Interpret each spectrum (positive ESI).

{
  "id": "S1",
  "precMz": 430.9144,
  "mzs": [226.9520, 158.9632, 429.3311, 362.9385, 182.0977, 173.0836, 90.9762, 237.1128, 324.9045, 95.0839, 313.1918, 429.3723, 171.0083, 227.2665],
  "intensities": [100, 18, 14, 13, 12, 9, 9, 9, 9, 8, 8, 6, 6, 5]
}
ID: Likely inorganic or metal-containing ion. A better scan would help confirm this. Estimated probability 0.71. Retention time: 14.4 min.

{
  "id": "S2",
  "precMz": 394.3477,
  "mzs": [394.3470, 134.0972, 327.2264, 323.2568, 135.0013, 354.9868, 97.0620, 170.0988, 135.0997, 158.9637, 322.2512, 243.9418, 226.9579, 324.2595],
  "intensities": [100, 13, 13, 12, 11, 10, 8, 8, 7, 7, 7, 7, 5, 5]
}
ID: Tentatively DODPA, CC(C)(C)CC(C)(C)c1ccc(Nc2ccc(C(C)(C)CC(C)(C)C)cc2)cc1 or a related isomer (C28H43N, [M+H]+). Retention time: 14.0 min.

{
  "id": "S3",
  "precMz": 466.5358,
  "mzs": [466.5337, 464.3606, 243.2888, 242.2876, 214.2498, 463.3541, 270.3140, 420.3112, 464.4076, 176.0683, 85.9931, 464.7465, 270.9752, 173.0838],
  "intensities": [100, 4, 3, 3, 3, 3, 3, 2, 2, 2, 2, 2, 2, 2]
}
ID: Ion formula probably C32H68N+. Retention time: 14.0 min.

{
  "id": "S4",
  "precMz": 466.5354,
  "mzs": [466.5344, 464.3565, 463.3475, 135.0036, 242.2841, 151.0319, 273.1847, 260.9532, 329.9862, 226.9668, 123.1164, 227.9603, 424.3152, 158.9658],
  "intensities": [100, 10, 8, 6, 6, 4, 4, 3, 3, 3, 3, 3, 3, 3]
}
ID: Ion formula probably C32H68N+. A better scan would help confirm this. Retention time: 13.9 min.

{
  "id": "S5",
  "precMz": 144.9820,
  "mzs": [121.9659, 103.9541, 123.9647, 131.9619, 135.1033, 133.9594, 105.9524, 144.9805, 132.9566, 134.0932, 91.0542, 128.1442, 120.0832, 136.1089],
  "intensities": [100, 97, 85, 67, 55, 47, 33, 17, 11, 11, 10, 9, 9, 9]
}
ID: Likely inorganic or metal-containing ion. Estimated probability 0.80. Retention time: 14.4 min.

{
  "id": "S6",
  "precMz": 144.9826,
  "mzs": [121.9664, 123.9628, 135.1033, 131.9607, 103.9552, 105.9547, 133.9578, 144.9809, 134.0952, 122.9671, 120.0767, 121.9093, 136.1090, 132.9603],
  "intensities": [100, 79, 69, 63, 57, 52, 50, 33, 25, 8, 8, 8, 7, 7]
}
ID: Likely inorganic or metal-containing ion. Estimated probability 0.80. Retention time: 14.5 min.

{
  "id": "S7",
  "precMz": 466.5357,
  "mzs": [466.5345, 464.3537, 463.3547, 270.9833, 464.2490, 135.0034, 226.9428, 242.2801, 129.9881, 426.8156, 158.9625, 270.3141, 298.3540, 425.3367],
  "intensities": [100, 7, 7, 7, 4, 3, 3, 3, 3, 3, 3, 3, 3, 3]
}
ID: Ion formula probably C32H68N+. A better scan would help confirm this. Retention time: 13.9 min.

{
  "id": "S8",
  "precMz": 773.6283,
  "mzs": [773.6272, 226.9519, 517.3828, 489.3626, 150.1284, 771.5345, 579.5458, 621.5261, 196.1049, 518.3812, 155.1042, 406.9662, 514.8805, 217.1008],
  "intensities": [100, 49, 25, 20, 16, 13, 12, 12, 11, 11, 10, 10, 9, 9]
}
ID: Low-mass fragments fit 150.1284 C10H16N+. Retention time: 14.4 min.

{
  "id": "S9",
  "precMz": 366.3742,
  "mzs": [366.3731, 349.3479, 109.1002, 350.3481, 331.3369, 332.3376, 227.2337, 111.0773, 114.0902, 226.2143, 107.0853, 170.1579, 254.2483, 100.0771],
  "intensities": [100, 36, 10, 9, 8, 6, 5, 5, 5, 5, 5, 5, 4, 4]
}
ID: Ion formula probably C24H48NO+. Estimated probability 0.62. Retention time: 13.9 min.
Fragment ions: 366.3731 = C24H48NO+ precursor; 349.3479 = C24H45O+ (NH3 lost); 331.3369 = C24H43+ (H2O + NH3 lost); 254.2483 = C16H32NO+; 226.2143 = C14H28NO+; 114.0902 = C6H12NO+; 109.1002 = C8H13+; 107.0853 = C8H11+; 100.0771 = C5H10NO+

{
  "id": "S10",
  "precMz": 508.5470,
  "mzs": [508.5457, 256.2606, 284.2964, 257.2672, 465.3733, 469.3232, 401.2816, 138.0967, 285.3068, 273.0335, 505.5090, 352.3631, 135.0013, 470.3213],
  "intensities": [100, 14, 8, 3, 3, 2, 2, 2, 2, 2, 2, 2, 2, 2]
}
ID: Likely formula C34H69NO ([M+H]+, ion C34H70NO+). Retention time: 13.9 min.

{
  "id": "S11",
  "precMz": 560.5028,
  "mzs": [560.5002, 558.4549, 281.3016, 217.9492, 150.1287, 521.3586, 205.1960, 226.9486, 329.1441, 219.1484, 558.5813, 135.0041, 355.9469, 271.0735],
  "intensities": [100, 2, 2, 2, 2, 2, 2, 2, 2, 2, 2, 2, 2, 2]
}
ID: Ion formula C34H67NNaO3+; adduct and structure open. Another ion of the same compound would help confirm this. Retention time: 13.8 min.

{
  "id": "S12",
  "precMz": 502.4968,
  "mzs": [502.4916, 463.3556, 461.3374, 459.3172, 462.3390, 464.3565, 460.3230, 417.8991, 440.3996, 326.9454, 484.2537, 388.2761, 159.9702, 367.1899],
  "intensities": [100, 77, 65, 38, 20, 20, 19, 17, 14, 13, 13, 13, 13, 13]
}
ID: Ion formula probably C32H65NNaO+. Another ion of the same compound would help confirm this. Some main peaks are unassigned, so the spectrum may be mixed. Retention time: 13.7 min.

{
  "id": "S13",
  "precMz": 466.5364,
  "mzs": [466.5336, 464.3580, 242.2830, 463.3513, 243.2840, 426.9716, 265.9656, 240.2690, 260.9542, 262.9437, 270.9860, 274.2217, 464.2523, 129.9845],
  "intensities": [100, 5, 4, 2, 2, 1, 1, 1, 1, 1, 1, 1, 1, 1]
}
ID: Ion formula probably C32H68N+. Retention time: 14.0 min.

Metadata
Species: Streptococcus vestibularis
Instrument: maXis
Preparation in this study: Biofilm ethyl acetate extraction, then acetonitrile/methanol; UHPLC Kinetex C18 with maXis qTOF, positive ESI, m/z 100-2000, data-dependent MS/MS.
Run details: material: biofilm extract
Data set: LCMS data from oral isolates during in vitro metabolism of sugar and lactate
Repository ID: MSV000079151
